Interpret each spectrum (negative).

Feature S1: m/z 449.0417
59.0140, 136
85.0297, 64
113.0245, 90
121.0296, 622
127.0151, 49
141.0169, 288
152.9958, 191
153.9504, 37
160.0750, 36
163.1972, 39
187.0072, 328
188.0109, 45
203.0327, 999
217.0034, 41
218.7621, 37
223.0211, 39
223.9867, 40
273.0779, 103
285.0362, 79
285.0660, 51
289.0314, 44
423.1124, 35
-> No confident match or formula.

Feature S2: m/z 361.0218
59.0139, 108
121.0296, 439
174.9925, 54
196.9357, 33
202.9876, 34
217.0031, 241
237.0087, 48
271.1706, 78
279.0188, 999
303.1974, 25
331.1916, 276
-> Tentative formulas, best first: C12H8F3N4O4S- 0.37.

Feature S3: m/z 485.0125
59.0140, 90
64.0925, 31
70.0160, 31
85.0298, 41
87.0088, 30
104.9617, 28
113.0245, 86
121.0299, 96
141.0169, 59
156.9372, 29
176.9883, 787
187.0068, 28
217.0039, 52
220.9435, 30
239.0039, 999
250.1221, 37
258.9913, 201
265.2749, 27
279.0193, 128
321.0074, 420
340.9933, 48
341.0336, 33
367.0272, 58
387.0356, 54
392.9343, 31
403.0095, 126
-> No confident match or formula.
